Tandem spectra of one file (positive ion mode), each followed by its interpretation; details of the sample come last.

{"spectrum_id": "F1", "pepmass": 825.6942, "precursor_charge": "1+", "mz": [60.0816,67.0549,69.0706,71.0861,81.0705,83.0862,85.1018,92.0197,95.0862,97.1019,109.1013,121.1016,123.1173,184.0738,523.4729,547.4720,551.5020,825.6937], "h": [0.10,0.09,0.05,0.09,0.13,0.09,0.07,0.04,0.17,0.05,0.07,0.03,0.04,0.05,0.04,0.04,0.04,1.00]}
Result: Fragments with one fitting formula: 123.1173 C9H15+, 121.1016 C9H13+, 109.1013 C8H13+, 97.1019 C7H13+, 95.0862 C7H11+, 85.1018 C6H13+, 83.0862 C6H11+, 81.0705 C6H9+, 71.0861 C5H11+, 69.0706 C5H9+, 67.0549 C5H7+, 60.0816 C3H10N+. No confident formula. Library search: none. Elutes at 18.2 min.

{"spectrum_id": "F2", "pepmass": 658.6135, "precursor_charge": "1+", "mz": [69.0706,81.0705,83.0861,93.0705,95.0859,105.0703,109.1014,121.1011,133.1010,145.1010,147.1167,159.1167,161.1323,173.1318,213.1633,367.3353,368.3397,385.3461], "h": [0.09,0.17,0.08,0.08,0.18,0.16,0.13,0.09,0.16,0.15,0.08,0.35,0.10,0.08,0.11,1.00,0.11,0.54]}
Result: Composition C43H80NO3+; not identified further. Elutes at 18.2 min.

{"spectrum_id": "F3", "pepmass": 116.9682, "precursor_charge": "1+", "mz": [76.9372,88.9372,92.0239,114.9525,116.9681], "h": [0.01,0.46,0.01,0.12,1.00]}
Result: Reads as inorganic or metal-containing ion. Elutes at 18.3 min.

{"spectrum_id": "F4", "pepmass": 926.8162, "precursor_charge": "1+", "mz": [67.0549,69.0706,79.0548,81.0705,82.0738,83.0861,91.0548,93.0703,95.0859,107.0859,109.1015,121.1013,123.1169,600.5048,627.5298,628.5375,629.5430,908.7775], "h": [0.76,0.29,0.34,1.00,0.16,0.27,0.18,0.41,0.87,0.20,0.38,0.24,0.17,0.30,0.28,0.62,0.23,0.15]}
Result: Likely formula C59H104O6 ([M+NH4]+, ion C59H108NO6+). Elutes at 18.3 min.
Annotated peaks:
  123.1169: C9H15+
  121.1013: C9H13+
  109.1015: C8H13+
  107.0859: C8H11+
  95.0859: C7H11+
  93.0703: C7H9+
  91.0548: C7H7+
  83.0861: C6H11+
  81.0705: C6H9+
  79.0548: C6H7+
  69.0706: C5H9+
  67.0549: C5H7+

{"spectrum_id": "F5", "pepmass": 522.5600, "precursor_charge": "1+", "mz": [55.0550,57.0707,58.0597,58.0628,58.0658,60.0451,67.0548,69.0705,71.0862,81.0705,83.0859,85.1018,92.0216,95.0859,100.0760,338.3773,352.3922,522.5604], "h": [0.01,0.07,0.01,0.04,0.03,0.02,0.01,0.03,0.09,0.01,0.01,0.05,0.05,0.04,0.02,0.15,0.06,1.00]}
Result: Fragments with one fitting formula: 100.0760 C5H10NO+, 95.0859 C7H11+, 85.1018 C6H13+, 83.0859 C6H11+, 81.0705 C6H9+, 71.0862 C5H11+, 69.0705 C5H9+, 67.0548 C5H7+, 60.0451 C2H6NO+, 58.0658 C3H8N+, 55.0550 C4H7+. No confident formula. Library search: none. Elutes at 18.3 min.

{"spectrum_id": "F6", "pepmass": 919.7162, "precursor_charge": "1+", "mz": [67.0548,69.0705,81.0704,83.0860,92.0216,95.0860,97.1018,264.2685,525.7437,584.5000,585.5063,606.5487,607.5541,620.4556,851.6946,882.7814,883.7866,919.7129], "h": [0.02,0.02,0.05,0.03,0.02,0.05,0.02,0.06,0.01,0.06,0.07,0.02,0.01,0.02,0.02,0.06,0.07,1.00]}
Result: Fragments with one fitting formula: 97.1018 C7H13+, 95.0860 C7H11+, 83.0860 C6H11+, 81.0704 C6H9+, 69.0705 C5H9+, 67.0548 C5H7+. No confident formula. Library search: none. Elutes at 18.3 min.

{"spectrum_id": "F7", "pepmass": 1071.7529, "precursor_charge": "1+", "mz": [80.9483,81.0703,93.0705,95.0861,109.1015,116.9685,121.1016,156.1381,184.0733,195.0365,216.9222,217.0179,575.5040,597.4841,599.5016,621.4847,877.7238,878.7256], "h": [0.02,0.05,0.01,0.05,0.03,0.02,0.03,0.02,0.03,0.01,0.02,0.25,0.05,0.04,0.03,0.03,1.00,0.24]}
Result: Fragments with one fitting formula: 95.0861 C7H11+, 81.0703 C6H9+. No confident formula. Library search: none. Elutes at 18.3 min.

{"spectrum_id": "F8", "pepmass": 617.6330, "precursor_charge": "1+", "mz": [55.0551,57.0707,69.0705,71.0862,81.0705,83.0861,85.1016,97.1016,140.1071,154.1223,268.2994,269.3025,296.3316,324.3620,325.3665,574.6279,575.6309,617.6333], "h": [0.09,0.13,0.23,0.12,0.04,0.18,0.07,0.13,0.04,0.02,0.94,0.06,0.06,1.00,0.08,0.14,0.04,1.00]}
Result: Best ion formula, uncertain: C41H81N2O+. Elutes at 18.4 min.

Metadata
Species: Homo sapiens
Acquired on: Q-Exactive MS
Study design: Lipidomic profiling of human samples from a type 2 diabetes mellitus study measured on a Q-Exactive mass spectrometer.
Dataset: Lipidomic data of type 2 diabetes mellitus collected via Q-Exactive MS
Keywords: metabolomics
Repository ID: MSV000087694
